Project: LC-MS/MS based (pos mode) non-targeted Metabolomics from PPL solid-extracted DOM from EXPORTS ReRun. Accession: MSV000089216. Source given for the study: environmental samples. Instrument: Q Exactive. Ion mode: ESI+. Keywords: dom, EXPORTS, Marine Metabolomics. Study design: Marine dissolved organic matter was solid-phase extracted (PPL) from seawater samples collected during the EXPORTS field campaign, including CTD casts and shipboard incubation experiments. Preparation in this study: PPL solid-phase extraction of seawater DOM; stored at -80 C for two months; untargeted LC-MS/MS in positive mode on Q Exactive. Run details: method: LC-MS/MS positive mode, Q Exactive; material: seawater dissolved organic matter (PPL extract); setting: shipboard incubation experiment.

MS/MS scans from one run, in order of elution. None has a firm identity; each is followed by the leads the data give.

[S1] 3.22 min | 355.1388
strong (>30%): 203.107 [C13H15O2+ (C4H8O6 lost)] 74.097
medium (5-30%): 337.134 319.119 [C17H19O6+ (2 H2O lost)] 291.122 245.117 [C15H17O3+ (C2H6O5 lost)] 231.102 [C14H15O3+ (C3H8O5 lost)] 217.086 [C13H13O3+ (C4H10O5 lost)] 189.091 [C12H13O2+ (C5H10O6 lost)] 187.112 [C13H15O+ (C4H8O7 lost)] 173.096 [C12H13O+ (C5H10O7 lost)] 161.096 [C11H13O+ (C6H10O7 lost)] 149.096 [C10H13O+] 147.080 [C10H11O+] 133.101 [C10H13+] 125.060 [C7H9O2+] 114.092 83.050 [C5H7O+]
Result: C17H23O8+; most likely C17H22O8 as [M+H]+. No structure assigned. (p = 0.92)

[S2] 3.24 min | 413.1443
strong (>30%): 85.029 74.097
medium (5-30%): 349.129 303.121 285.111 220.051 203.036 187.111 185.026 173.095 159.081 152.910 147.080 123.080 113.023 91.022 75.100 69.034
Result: C19H25O10+; most likely C19H24O10 as [M+H]+. No structure assigned. Some main peaks are unassigned, so the spectrum may be mixed.

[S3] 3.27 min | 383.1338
strong (>30%): 74.097
medium (5-30%): 319.119 [C17H19O6+ (CH2O2 + H2O lost)] 301.108 [C17H17O5+ (CH6O4 lost)] 291.125 273.113 [C16H17O4+ (C2H6O5 lost)] 257.115 255.101 [C16H15O3+ (C2H8O6 lost)] 231.102 [C14H15O3+ (C4H8O6 lost)] 213.091 [C14H13O2+ (C4H10O7 lost)] 203.107 [C13H15O2+ (C5H8O7 lost)] 201.091 [C13H13O2+ (C5H10O7 lost)] 187.112 [C13H15O+ (C5H8O8 lost)] 185.096 [C13H13O+ (C5H10O8 lost)] 175.075 [C11H11O2+] 173.096 [C12H13O+] 157.101 [C12H13+] 83.050 [C5H7O+] 57.071 [C4H9+]
Result: C18H23O9+; most likely C18H22O9 as [M+H]+. No structure assigned. (p = 0.93)

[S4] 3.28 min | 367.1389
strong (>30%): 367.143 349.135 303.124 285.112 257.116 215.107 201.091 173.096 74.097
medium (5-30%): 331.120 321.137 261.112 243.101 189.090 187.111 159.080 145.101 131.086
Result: Neutral losses: CH2O2 + H2O to 303.124. Low-mass fragments fit 159.080 C11H11O+, 131.086 C10H11+, 74.097 C4H12N+.

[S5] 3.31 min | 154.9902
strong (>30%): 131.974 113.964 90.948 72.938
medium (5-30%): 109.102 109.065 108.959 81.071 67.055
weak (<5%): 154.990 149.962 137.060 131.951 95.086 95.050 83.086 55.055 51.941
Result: Likely inorganic or metal-containing ion. (p = 0.80)

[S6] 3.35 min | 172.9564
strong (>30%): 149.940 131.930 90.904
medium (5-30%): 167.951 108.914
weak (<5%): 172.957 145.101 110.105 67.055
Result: Likely inorganic or metal-containing ion. (p = 0.80)

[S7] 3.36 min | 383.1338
strong (>30%): 74.097
medium (5-30%): 383.130 [C18H23O9+ precursor] 319.118 [C17H19O6+ (CH2O2 + H2O lost)] 301.107 [C17H17O5+ (CH6O4 lost)] 273.112 [C16H17O4+ (C2H6O5 lost)] 259.098 [C15H15O4+ (C3H8O5 lost)] 255.101 231.102 [C14H15O3+ (C4H8O6 lost)] 229.122 227.108 [C15H15O2+ (C3H8O7 lost)] 220.079 213.090 203.106 189.090 185.096 [C13H13O+ (C5H10O8 lost)] 175.075 [C11H11O2+] 173.096 [C12H13O+] 157.101 [C12H13+]
Result: C18H23O9+; most likely C18H22O9 as [M+H]+. No structure assigned. (p = 0.93)

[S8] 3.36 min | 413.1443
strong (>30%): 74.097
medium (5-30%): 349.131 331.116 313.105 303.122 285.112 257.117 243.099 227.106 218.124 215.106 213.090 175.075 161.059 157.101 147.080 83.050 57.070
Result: The ion is C19H25O10+. A better scan would help confirm this. Some main peaks are unassigned, so the spectrum may be mixed.

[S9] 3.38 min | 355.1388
strong (>30%): 74.097
medium (5-30%): 337.133 308.900 273.112 [C16H17O4+ (CH6O4 lost)] 245.117 [C15H17O3+ (C2H6O5 lost)] 231.102 [C14H15O3+ (C3H8O5 lost)] 227.107 [C15H15O2+ (C2H8O6 lost)] 217.086 [C13H13O3+ (C4H10O5 lost)] 203.106 199.112 [C14H15O+ (C3H8O7 lost)] 189.091 [C12H13O2+ (C5H10O6 lost)] 175.111 [C12H15O+ (C5H8O7 lost)] 173.096 [C12H13O+ (C5H10O7 lost)] 161.096 [C11H13O+ (C6H10O7 lost)] 159.080 [C11H11O+ (C6H12O7 lost)] 147.081 [C10H11O+] 145.101 [C11H13+] 114.092
Result: C17H23O8+; most likely C17H22O8 as [M+H]+. No structure assigned. (p = 0.94)

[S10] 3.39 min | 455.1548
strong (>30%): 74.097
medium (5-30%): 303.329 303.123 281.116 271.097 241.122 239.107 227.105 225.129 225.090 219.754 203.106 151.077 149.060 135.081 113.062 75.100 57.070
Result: Low-mass fragments fit 135.081 C9H11O+, 74.097 C4H12N+, 57.070 C4H9+.

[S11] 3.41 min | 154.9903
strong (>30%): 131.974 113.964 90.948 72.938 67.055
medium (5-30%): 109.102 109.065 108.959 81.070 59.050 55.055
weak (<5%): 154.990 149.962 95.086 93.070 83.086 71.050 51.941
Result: Probably not a sample metabolite as such: iron adduct ion, FeC4H7N2O+. (p = 0.95)

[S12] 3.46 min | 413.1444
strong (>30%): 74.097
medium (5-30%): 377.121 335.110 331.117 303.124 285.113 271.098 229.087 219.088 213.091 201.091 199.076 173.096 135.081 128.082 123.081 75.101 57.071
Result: The ion is C19H25O10+. A better scan would help confirm this. Some main peaks are unassigned, so the spectrum may be mixed.

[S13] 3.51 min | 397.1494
strong (>30%): 74.097
medium (5-30%): 379.142 333.136 315.124 [C18H19O5+ (CH6O4 lost)] 287.128 [C17H19O4+ (C2H6O5 lost)] 273.113 [C16H17O4+ (C3H8O5 lost)] 269.118 [C17H17O3+ (C2H8O6 lost)] 259.096 [C15H15O4+ (C4H10O5 lost)] 227.106 [C15H15O2+ (C4H10O7 lost)] 215.107 [C14H15O2+ (C5H10O7 lost)] 201.091 [C13H13O2+ (C6H12O7 lost)] 189.091 [C12H13O2+] 173.097 [C12H13O+] 163.076 [C10H11O2+] 159.081 [C11H11O+] 145.102 [C11H13+] 109.065 [C7H9O+] 95.050 [C6H7O+]
Result: C19H25O9+; most likely C19H24O9 as [M+H]+. No structure assigned. (p = 0.89)

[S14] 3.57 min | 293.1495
strong (>30%): 293.150 [C15H21N2O4+ precursor] 276.123 [C15H18NO4+ (NH3 lost)] 248.128 [C14H18NO3+ (CH3NO lost)] 220.133 [C13H18NO2+ (C2H3NO2 lost)] 202.123 [C13H16NO+ (C2H5NO3 lost)]
medium (5-30%): 275.136 264.122 247.144 [C14H19N2O2+ (CH2O2 lost)] 218.234 218.117 201.092 [C13H13O2+ (C2H8N2O2 lost)] 187.112 [C13H15O+ (C2H6N2O3 lost)] 178.122 [C11H16NO+ (C4H5NO3 lost)] 175.112 [C12H15O+ (C3H6N2O3 lost)] 173.097 [C12H13O+ (C3H8N2O3 lost)] 159.117 [C12H15+ (C3H6N2O4 lost)] 159.081 [C11H11O+ (C4H10N2O3 lost)] 145.101 [C11H13+ (C4H8N2O4 lost)]
Result: Best ion formula, uncertain: C15H21N2O4+. (p = 0.79)

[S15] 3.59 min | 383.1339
strong (>30%): 74.097
medium (5-30%): 365.121 319.118 [C17H19O6+ (CH2O2 + H2O lost)] 301.106 273.112 259.096 255.102 [C16H15O3+ (C2H8O6 lost)] 245.117 231.102 [C14H15O3+ (C4H8O6 lost)] 227.106 [C15H15O2+ (C3H8O7 lost)] 215.106 203.107 [C13H15O2+ (C5H8O7 lost)] 201.091 [C13H13O2+ (C5H10O7 lost)] 173.096 [C12H13O+] 157.101 [C12H13+] 147.080 [C10H11O+] 119.086 [C9H11+] 83.050 [C5H7O+]
Result: C18H23O9+; most likely C18H22O9 as [M+H]+. No structure assigned. (p = 0.94)
